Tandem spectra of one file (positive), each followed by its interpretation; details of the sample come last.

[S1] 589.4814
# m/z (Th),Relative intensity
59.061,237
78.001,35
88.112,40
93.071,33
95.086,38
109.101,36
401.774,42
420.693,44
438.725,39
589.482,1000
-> The ion is C35H66NaO5+. This ion alone may not settle the call. RT 13.5 min.

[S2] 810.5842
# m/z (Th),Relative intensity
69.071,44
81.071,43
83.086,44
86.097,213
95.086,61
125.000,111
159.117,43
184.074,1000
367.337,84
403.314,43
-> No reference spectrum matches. No confident formula. Low-mass fragments fit 95.086 C7H11+, 86.097 C5H12N+. RT 16.9 min.

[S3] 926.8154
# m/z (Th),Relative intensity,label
74.097,146,
85.102,166,C6H13+
88.113,50,
102.128,1000,
-> Ion formula probably C59H108NO6+. Class: Glycerolipids. RT 15.6 min.

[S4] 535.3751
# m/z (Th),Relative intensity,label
59.061,1000,C2H7N2+
88.113,150,C5H14N+
299.062,128,
-> Ion formula probably C30H51N2O6+. This ion alone may not settle the call. RT 7.4 min.

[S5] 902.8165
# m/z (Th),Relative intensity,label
67.055,424,C5H7+
69.071,285,C5H9+
81.071,565,C6H9+
83.086,251,C6H11+
95.086,646,C7H11+
109.102,273,C8H13+
601.518,344,C39H69O4+
602.521,287,C38H68NO4+
603.533,1000,
604.537,414,
-> The ion is C57H108NO6+. Class: Glycerolipids. RT 18.3 min.

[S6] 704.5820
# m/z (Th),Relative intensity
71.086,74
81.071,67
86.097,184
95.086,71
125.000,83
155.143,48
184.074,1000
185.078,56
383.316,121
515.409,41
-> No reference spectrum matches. No confident formula. Low-mass fragments fit 95.086 C7H11+, 86.097 C5H12N+, 81.071 C6H9+, 71.086 C5H11+. RT 14.1 min.

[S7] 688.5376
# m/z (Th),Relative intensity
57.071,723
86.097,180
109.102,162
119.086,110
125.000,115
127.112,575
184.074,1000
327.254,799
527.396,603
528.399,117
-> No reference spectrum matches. No confident formula. Low-mass fragments fit 119.086 C9H11+, 109.102 C8H13+, 86.097 C5H12N+, 57.071 C4H9+. RT 12.3 min.

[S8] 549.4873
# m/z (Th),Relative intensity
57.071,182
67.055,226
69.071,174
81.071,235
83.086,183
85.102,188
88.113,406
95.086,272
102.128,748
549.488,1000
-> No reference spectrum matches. Tentative formulas, best first: C36H61N4+ 0.23. Low-mass fragments fit 102.128 C6H16N+, 95.086 C7H11+, 88.113 C5H14N+, 85.102 C6H13+, 83.086 C6H11+, 81.071 C6H9+, 69.071 C5H9+, 67.055 C5H7+, 57.071 C4H9+. RT 13.5 min.

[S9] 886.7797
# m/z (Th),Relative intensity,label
67.055,804,C5H7+
69.071,435,C5H9+
79.055,444,C6H7+
81.071,944,C6H9+
93.071,494,C7H9+
95.086,1000,C7H11+
109.102,429,C8H13+
589.520,700,C38H69O4+
591.536,520,C38H71O4+
599.504,644,C39H67O4+
-> Ion formula probably C56H104NO6+. RT 16.5 min.

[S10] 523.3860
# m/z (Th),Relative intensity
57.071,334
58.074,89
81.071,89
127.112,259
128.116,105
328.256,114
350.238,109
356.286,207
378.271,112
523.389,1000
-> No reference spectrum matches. No confident formula. Low-mass fragments fit 81.071 C6H9+, 57.071 C4H9+. RT 10.9 min.

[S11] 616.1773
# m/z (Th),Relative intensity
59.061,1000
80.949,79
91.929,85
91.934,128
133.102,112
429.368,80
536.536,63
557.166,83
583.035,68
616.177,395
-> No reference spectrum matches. No confident formula. Low-mass fragments fit 133.102 C10H13+, 59.061 C2H7N2+. RT 9.5 min.

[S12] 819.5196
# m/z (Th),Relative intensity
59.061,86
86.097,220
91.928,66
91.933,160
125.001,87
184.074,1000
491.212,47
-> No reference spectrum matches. No confident formula. Low-mass fragments fit 86.097 C5H12N+, 59.061 C2H7N2+. RT 9.1 min.

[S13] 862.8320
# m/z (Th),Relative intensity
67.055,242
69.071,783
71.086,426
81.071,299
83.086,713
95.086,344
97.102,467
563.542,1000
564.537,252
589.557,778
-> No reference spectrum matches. No confident formula. Low-mass fragments fit 97.102 C7H13+, 95.086 C7H11+, 83.086 C6H11+, 81.071 C6H9+, 71.086 C5H11+, 69.071 C5H9+, 67.055 C5H7+. RT 17.2 min.

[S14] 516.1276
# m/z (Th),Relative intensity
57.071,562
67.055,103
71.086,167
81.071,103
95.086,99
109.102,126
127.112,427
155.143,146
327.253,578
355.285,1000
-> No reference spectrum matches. No confident formula. Low-mass fragments fit 109.102 C8H13+, 95.086 C7H11+, 81.071 C6H9+, 71.086 C5H11+, 67.055 C5H7+, 57.071 C4H9+. RT 10.8 min.

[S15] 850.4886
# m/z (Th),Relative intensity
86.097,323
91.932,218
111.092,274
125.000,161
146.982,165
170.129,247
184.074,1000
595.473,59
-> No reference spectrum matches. No confident formula. Low-mass fragments fit 111.092 C6H11N2+, 86.097 C5H12N+. RT 11.4 min.

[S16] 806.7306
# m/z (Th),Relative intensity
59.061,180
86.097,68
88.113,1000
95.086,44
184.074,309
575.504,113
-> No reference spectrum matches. No confident formula. Low-mass fragments fit 88.113 C5H14N+, 86.097 C5H12N+, 59.061 C2H7N2+. RT 15.1 min.

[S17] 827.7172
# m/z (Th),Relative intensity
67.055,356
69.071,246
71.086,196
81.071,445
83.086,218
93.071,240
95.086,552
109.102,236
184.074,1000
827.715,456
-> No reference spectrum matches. No confident formula. Low-mass fragments fit 109.102 C8H13+, 95.086 C7H11+, 93.071 C7H9+, 83.086 C6H11+, 81.071 C6H9+, 71.086 C5H11+, 69.071 C5H9+, 67.055 C5H7+. RT 15.9 min.

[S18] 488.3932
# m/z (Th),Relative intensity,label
57.071,568,C4H9+
59.061,92,
67.055,42,C5H7+
73.029,106,C3H5O2+
109.102,133,C8H13+
127.112,430,C8H15O+
327.253,1000,C19H35O4+ loss of C8H19NO2
327.291,45,C20H39O3+ loss of C7H15NO3
328.257,124,
-> Ion formula probably C27H54NO6+. RT 16.8 min.

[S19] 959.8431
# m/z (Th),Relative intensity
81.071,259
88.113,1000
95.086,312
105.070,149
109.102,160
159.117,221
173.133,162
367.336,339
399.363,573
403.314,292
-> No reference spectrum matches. No confident formula. Low-mass fragments fit 159.117 C12H15+, 109.102 C8H13+, 105.070 C8H9+, 95.086 C7H11+, 88.113 C5H14N+, 81.071 C6H9+. RT 15.2 min.

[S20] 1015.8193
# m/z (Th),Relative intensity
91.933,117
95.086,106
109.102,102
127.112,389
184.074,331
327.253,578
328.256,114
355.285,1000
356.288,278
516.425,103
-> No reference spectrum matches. No confident formula. Low-mass fragments fit 109.102 C8H13+, 95.086 C7H11+. RT 10.6 min.

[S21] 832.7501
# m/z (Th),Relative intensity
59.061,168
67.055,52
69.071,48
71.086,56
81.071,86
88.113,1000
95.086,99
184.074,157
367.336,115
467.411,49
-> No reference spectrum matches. No confident formula. Low-mass fragments fit 95.086 C7H11+, 88.113 C5H14N+, 81.071 C6H9+, 71.086 C5H11+, 67.055 C5H7+, 59.061 C2H7N2+. RT 15.1 min.

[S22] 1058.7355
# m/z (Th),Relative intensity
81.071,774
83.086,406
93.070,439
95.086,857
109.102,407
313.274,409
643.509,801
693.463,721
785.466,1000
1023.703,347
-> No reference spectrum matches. No confident formula. Neutral losses: H2O + NH3 to 1023.703. Low-mass fragments fit 109.102 C8H13+, 95.086 C7H11+, 93.070 C7H9+, 83.086 C6H11+, 81.071 C6H9+. RT 14.5 min.

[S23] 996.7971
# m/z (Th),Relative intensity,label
79.055,422,C6H7+
81.071,442,C6H9+
88.113,597,
91.055,626,C7H7+
93.071,307,C7H9+
95.086,356,C7H11+
119.086,312,C9H11+
131.086,299,C10H11+
651.533,1000,
652.537,299,
-> The ion is C65H106NO6+. Class: Glycerolipids. RT 16.0 min.

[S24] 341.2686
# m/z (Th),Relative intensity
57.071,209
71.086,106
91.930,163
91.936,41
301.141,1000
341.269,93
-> Ion formula probably C20H37O4+. This spectrum alone may not be enough to confirm it. Some main peaks are unassigned, so the spectrum may be mixed. RT 11.8 min.

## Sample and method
Sample origin: Homo sapiens
Acquired on: Q-Exactive
Preparation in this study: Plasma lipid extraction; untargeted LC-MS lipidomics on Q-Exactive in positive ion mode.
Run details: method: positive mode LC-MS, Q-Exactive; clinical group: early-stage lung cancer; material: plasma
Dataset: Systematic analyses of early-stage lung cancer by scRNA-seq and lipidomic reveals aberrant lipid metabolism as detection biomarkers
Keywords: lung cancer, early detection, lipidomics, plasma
